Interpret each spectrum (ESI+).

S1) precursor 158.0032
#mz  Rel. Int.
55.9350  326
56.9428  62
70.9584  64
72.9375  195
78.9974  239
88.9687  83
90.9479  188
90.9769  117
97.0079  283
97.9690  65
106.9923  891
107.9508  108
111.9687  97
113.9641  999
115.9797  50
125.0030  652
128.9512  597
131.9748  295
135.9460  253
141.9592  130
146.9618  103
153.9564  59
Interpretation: Likely iron adduct ion: FeC5H10O2+. A better scan would help confirm this. Elutes at 2.3 min.

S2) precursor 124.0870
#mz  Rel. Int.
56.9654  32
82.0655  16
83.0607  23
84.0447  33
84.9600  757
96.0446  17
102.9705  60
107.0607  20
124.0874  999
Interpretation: The ion is C6H10N3+. Possibly formed in the source. Elutes at 2.3 min.

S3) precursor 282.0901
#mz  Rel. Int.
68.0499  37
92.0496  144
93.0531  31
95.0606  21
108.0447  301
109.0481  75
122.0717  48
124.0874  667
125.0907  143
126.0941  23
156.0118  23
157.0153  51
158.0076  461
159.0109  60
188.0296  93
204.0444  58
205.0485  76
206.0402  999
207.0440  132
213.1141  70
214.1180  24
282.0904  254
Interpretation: By mass alone: 124.0874 C6H10N3+, 108.0447 C6H6NO+, 92.0496 C6H6N+. Elutes at 2.4 min.

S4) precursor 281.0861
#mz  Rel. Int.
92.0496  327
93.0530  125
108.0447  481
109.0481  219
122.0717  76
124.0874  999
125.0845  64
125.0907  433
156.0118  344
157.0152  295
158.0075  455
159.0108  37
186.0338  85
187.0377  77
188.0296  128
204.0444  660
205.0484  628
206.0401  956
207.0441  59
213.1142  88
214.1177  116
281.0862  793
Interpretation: By mass alone: 124.0874 C6H10N3+, 122.0717 C6H8N3+. Elutes at 2.4 min.

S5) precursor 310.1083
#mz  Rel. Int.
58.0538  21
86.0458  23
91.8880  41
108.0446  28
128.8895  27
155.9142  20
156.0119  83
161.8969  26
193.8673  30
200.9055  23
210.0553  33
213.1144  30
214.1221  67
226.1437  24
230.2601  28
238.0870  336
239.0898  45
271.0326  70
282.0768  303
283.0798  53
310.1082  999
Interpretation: Likely formula C18H15NO4 ([M+H]+, ion C18H16NO4+). A better scan would help confirm this. Elutes at 2.4 min.
Peak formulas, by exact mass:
310.1082 C18H16NO4+ precursor
282.0768 C16H12NO4+
238.0870 C15H12NO2+
210.0553 C13H8NO2+
108.0446 C6H6NO+

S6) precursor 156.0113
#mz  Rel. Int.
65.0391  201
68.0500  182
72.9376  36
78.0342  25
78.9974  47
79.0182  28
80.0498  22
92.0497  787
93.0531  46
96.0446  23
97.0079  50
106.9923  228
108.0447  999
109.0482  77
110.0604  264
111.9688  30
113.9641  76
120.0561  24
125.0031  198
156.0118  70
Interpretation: Best ion formula, uncertain: C6H6NO2S+. Elutes at 2.5 min.
Peak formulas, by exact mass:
156.0118 C6H6NO2S+ precursor
113.9641 C3NO2S+
108.0447 C6H6NO+
92.0497 C6H6N+
68.0500 C4H6N+
65.0391 C5H5+

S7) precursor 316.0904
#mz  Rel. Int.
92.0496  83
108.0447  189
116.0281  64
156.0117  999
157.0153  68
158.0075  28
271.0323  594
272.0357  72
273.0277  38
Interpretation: Neutral losses: C2H7N to 271.0323. By mass alone: 108.0447 C6H6NO+, 92.0496 C6H6N+. Elutes at 2.5 min.

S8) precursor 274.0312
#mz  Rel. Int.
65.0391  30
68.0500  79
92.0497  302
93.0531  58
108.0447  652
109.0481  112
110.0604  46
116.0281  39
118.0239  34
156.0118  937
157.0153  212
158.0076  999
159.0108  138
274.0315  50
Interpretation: By mass alone: 108.0447 C6H6NO+, 92.0497 C6H6N+, 68.0500 C4H6N+. Elutes at 2.5 min.

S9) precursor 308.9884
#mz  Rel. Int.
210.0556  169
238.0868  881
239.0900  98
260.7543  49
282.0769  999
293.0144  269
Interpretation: The ion is C9H10KN4O2S2+. Another ion of the same compound would help confirm this. Much of the strong signal is not assigned to this ion. Elutes at 2.5 min.

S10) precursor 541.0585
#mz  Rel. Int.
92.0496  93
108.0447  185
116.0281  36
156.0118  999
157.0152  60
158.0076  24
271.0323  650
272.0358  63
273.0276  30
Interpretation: Possibly a dimer of the ion at 271.0323. By mass alone: 108.0447 C6H6NO+, 92.0496 C6H6N+. Elutes at 2.5 min.

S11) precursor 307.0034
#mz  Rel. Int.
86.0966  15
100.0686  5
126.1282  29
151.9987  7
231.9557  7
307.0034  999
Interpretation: The ion is C10H9ClN4NaO2S+. Another ion of the same compound would help confirm this. Elutes at 2.8 min.

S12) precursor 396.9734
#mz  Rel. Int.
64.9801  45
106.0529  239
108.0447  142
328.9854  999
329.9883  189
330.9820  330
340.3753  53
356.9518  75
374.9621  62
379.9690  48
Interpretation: Likely inorganic or metal-containing ion. A better scan would help confirm this. Elutes at 2.8 min.

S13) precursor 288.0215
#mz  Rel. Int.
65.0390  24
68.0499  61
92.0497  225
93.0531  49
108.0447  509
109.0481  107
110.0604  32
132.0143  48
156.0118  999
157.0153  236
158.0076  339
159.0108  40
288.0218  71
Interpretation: [M+H]+ of C10H10ClN3O3S; best candidate, uncertain: Cc1onc(NS(=O)(=O)c2ccc(N)cc2)c1Cl. Elutes at 2.8 min.
Peak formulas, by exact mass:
288.0218 C10H11ClN3O3S+ precursor
156.0118 C6H6NO2S+
108.0447 C6H6NO+
92.0497 C6H6N+
68.0499 C4H6N+
Ranked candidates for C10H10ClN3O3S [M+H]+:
67% Cc1onc(NS(=O)(=O)c2ccc(N)cc2)c1Cl
33% not listed

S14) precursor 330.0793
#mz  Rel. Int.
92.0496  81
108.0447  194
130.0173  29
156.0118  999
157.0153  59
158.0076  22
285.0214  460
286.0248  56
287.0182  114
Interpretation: Neutral losses: C2H7N to 285.0214. By mass alone: 108.0447 C6H6NO+, 92.0496 C6H6N+. Elutes at 2.8 min.

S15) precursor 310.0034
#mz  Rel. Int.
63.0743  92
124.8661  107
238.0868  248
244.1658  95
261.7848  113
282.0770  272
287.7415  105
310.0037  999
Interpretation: The ion is C10H10ClN3NaO3S+. Another ion of the same compound would help confirm this. Elutes at 2.8 min.

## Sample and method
Acquired on: Q Exactive
Run type: pooled QC
Method: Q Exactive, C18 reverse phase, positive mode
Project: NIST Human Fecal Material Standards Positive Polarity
